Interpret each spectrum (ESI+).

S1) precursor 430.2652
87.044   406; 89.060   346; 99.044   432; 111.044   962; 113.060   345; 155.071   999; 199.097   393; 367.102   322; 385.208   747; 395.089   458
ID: Fragments with one fitting formula: 155.071 C8H11O3+, 113.060 C6H9O2+, 111.044 C6H7O2+, 99.044 C5H7O2+, 89.060 C4H9O2+, 87.044 C4H7O2+. Commonly read as 89.060 (polyethylene glycol unit), though other structures fit. Retention 2.6 min.

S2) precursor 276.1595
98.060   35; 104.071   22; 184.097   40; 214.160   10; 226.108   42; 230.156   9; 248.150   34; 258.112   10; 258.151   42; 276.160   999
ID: Fragments with one fitting formula: 104.071 C4H10NO2+, 98.060 C5H8NO+. Retention 2.6 min.

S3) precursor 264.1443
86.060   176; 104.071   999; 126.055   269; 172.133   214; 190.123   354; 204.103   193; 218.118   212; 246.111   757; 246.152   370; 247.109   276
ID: Fragments with one fitting formula: 172.133 C9H18NO2+, 104.071 C4H10NO2+, 86.060 C4H8NO+. Retention 2.6 min.

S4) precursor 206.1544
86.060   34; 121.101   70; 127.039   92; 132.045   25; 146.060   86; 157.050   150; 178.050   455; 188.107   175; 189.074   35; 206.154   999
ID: Fragments with one fitting formula: 121.101 C9H13+, 86.060 C4H8NO+. Retention 2.6 min.

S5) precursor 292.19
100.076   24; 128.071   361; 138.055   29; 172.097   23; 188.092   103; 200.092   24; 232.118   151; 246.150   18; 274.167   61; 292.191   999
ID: Fragments with one fitting formula: 172.097 C8H14NO3+, 138.055 C7H8NO2+, 128.071 C6H10NO2+, 100.076 C5H10NO+. Retention 2.6 min.

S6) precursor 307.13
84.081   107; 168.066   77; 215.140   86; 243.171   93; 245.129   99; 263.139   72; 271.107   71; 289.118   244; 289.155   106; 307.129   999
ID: Fragments with one fitting formula: 168.066 C8H10NO3+, 84.081 C5H10N+. Commonly read as 84.081 (lysine or pipecolate immonium), though other structures fit. Retention 2.6 min.

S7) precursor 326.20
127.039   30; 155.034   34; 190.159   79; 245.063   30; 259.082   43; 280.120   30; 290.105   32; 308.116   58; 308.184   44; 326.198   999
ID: Not annotated. Retention 2.6 min.

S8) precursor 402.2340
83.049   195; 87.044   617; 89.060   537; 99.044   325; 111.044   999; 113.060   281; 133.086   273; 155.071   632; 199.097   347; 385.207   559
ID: Fragments with one fitting formula: 155.071 C8H11O3+, 133.086 C6H13O3+, 113.060 C6H9O2+, 111.044 C6H7O2+, 99.044 C5H7O2+, 89.060 C4H9O2+, 87.044 C4H7O2+, 83.049 C5H7O+. Commonly read as 133.086 (polyethylene glycol unit), 89.060 (polyethylene glycol unit), though other structures fit. Retention 2.6 min.

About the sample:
Source given for the study: environmental samples
MS platform: Q Exactive
Study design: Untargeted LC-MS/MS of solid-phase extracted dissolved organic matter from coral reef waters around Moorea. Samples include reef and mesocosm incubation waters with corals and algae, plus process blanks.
Setting: coral reef, Moorea
Material: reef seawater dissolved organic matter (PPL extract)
Extract: solid-phase extraction (PPL)
Title: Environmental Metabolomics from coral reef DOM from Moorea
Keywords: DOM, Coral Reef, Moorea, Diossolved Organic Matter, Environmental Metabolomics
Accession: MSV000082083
